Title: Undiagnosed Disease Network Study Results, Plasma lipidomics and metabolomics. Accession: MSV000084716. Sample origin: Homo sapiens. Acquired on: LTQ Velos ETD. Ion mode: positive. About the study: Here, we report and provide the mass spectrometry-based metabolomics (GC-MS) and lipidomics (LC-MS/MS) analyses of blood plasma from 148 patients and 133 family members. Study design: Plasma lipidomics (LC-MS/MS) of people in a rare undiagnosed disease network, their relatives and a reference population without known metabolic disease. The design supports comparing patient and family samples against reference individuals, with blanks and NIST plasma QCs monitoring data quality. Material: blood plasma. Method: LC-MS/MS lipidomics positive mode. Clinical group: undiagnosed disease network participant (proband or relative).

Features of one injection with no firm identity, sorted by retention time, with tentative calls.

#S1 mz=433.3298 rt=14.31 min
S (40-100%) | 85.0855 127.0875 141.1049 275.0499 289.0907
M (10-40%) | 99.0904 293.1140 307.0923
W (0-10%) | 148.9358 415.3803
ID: Ion formula probably C27H45O4+. A better scan would help confirm this. Much of the strong signal is not assigned to this ion.

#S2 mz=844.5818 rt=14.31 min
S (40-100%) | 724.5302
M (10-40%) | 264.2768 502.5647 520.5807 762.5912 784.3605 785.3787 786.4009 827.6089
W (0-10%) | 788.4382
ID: Likely formula C49H82NO8P ([M+H]+, ion C49H83NO8P+).
Annotated peaks: 520.5807 C36H74N+; 724.5302 C48H70NO4+

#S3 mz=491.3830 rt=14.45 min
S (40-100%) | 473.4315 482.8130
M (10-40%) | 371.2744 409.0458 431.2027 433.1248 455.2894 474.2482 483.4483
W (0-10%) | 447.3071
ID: Ion formula probably C29H51N2O4+. A better scan would help confirm this. Much of the strong signal is not assigned to this ion.

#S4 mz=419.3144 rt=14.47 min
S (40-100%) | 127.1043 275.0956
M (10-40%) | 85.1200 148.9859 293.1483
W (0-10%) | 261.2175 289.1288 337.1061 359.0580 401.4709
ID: Ion formula probably C26H43O4+. A better scan would help confirm this. Much of the strong signal is not assigned to this ion.

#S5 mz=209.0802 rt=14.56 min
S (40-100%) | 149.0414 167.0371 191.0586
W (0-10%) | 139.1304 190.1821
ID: Ion formula probably C11H13O4+. A better scan would help confirm this. Much of the strong signal is not assigned to this ion.

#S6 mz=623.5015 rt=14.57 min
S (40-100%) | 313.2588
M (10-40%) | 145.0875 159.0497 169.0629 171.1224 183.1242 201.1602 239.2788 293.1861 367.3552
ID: Ion formula C41H67O4+; adduct and structure open. A better scan would help confirm this. Much of the strong signal is not assigned to this ion.

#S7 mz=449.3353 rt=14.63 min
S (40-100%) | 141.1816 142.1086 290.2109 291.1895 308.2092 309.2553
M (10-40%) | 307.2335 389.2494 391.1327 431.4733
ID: Ion formula probably C26H45N2O4+.

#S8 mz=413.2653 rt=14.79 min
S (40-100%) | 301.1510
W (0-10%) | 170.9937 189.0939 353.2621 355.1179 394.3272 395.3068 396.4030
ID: Ion formula probably C24H38NaO4+. A better scan would help confirm this.

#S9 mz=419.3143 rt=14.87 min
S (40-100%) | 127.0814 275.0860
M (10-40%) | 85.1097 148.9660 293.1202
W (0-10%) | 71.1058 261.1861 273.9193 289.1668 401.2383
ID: Ion formula C26H43O4+; adduct and structure open. A better scan would help confirm this. Much of the strong signal is not assigned to this ion.

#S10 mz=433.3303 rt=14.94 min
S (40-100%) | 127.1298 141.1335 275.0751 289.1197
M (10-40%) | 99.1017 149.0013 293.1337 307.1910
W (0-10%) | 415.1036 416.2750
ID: Ion formula probably C27H45O4+. A better scan would help confirm this. Much of the strong signal is not assigned to this ion.

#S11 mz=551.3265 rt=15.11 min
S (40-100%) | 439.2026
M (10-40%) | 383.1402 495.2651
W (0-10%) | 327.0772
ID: [M+H]+ of C34H47O4P; best candidate, uncertain: bis(2,4-ditert-butylphenyl) phenyl phosphate, CC(C)(C)c1ccc(OP(=O)(Oc2ccccc2)Oc2ccc(C(C)(C)C)cc2C(C)(C)C)c(C(C)(C)C)c1. Class: Organic phosphoric acids and derivatives.
Candidates for C34H47O4P [M+H]+, with the chance of each: bis(2,4-ditert-butylphenyl) phenyl phosphate, CC(C)(C)c1ccc(OP(=O)(Oc2ccccc2)Oc2ccc(C(C)(C)C)cc2C(C)(C)C)c(C(C)(C)C)c1, p=55%; none of these, p=45%
Annotated peaks: 383.1402 C22H24O4P+; 439.2026 C26H32O4P+; 495.2651 C30H40O4P+

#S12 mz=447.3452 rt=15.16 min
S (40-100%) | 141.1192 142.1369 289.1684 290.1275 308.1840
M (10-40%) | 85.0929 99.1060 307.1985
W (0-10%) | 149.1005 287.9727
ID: Ion formula probably C28H47O4+. A better scan would help confirm this. Much of the strong signal is not assigned to this ion.

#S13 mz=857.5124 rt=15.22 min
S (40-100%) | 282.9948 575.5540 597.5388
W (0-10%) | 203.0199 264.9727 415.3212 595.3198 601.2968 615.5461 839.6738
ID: Ion formula probably C43H79NaO13P+. A better scan would help confirm this.

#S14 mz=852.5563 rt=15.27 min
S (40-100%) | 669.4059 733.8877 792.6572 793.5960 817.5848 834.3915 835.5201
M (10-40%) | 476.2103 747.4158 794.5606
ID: Ion formula probably C43H83NO13P+. This ion alone may not settle the call.

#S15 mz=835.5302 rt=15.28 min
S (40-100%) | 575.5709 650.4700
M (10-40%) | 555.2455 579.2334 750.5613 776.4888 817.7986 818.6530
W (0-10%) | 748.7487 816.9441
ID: Ion formula probably C43H80O13P+. A better scan would help confirm this.
